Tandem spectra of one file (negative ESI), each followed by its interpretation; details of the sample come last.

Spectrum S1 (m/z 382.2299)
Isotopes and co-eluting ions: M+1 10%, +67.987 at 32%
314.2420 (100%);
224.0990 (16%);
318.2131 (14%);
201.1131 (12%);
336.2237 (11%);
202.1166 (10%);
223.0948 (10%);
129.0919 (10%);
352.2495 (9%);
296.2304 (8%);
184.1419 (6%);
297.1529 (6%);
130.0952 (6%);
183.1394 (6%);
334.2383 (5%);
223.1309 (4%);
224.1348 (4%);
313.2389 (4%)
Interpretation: Losses from the precursor: CH2O2 to 336.2237, CH2O2 + H2O to 318.2131. RT 1.4 min. Energy setting: 30.

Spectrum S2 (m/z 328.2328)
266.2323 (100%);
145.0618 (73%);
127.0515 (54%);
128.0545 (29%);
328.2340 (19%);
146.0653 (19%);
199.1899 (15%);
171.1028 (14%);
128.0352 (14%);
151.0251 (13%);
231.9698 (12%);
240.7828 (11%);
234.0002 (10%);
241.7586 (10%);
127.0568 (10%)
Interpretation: Best ion formula, uncertain: C17H31N2O4-. The selected precursor is its M+1 isotope peak. RT 1.3 min. Energy setting: 30.

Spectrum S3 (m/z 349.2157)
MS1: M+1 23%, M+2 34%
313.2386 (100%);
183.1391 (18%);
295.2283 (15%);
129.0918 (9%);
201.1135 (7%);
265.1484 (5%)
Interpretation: Tentatively the lipid FA 18:1;O2 (C18H34O4, [M+Cl]-). RT 1.4 min. Energy setting: 30.
Peak assignments: 129.0918: C7H13O2-; 183.1391: C11H19O2-; 201.1135: C10H17O4-; 295.2283: C18H31O3- loss of H3ClO; 313.2386: C18H33O4- loss of HCl

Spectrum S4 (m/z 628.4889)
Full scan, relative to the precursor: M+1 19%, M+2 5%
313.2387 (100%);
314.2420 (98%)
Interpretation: Composition C36H67O8-; not identified further. The selected precursor is its M+1 isotope peak. RT 1.4 min. Energy setting: 30.

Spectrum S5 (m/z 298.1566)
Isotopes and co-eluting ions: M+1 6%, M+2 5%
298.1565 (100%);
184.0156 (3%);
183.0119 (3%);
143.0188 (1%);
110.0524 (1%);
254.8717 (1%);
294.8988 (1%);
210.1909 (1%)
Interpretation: Composition C16H25O3S-; not identified further. The selected precursor is its M+1 isotope peak. RT 1.3 min. Energy setting: 30.

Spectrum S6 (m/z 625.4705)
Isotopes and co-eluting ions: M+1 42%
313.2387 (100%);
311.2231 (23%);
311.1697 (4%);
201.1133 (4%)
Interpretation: Candidate ion formulas, none certain: C36H65O8- (score 0.85, explains 82%). If right, neutral C36H66O8, [M-H]-. Under C36H65O8-: fragment formulas: 313.2387 C18H33O4-, 311.2231 C18H31O4-, 311.1697 C13H27O8-, 201.1133 C10H17O4-. RT 1.4 min. Energy setting: 30.

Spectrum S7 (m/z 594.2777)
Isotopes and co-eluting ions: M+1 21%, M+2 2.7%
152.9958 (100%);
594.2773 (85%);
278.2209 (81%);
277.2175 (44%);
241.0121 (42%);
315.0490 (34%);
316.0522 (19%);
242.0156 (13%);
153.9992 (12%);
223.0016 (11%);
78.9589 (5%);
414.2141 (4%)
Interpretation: Composition C27H46O12P-; not identified further. The selected precursor is its M+1 isotope peak. RT 1.4 min. Energy setting: 30.

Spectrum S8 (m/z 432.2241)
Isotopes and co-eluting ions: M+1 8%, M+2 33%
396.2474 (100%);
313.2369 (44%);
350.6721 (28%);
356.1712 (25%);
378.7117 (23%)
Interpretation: Best ion formula, uncertain: C22H36ClO6-. The selected precursor is its M+1 isotope peak. RT 1.3 min. Energy setting: 30.

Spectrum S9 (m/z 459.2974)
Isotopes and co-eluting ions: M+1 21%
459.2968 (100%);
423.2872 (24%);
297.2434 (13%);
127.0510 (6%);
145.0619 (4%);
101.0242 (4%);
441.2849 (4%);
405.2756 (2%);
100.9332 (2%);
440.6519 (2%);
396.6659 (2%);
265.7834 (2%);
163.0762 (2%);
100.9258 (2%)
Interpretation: Ion C24H43O8-, likely [M-H]- of C24H44O8; structure open. RT 1.3 min. Energy setting: 30.

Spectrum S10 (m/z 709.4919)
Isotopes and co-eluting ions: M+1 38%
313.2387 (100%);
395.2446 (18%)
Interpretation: Best ion formula, uncertain: C40H69O10-. RT 1.3 min. Energy setting: 30.
Peak assignments: 313.2387: C18H33O4-; 395.2446: C22H35O6-

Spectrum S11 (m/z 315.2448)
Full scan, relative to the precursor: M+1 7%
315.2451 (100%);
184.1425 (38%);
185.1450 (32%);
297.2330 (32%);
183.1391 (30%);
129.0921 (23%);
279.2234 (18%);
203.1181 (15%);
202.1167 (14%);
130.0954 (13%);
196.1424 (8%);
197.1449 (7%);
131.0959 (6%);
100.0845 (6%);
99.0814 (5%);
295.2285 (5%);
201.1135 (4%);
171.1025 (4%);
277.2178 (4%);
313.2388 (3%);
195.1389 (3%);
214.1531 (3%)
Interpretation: Best ion formula, uncertain: C18H33O4-. The selected precursor is its M+2 isotope peak. RT 1.3 min. Energy setting: 30.

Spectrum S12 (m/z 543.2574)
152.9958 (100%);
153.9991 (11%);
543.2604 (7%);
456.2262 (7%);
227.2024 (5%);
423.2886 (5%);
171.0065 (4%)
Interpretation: Likely the lipid LPS 20:5 (C26H42NO9P, [M-H]-). The selected precursor is its M+1 isotope peak. RT 1.3 min. Energy setting: 30.

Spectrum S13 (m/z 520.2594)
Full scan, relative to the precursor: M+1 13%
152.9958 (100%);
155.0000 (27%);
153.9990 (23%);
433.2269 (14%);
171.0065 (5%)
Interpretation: Likely the lipid LPS 18:3 (C24H42NO9P, [M-H]-). The selected precursor is its M+2 isotope peak. RT 1.4 min. Energy setting: 30.

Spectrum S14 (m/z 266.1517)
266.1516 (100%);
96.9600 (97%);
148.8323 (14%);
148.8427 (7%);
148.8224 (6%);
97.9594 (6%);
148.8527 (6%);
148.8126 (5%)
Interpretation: Ion C12H25O4S-, likely [M-H]- of C12H26O4S; structure open. The selected precursor is its M+1 isotope peak. RT 1.3 min. Energy setting: 30.

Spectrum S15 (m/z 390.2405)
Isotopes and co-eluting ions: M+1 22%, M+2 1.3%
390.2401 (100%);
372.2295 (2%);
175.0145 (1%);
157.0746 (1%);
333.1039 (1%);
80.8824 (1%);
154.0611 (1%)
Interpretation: Best ion formula, uncertain: C21H32N3O4-. RT 1.4 min. Energy setting: 30.
Peak assignments: 372.2295: C21H30N3O3- loss of H2O; 390.2401: C21H32N3O4- (precursor)

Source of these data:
Species: Helicoverpa armigera
Instrument: Thermo Fusion Tribrid Orbitrap
Medium: artificial diet
Treatment: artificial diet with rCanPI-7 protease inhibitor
Time: mid response (12-24 h)
Method: negative mode
Material: whole larvae
This injection: chromatography: Reversed phase; ACQUITY UPLC HSS T3 (100 x 2.1mm,1.8um)
Data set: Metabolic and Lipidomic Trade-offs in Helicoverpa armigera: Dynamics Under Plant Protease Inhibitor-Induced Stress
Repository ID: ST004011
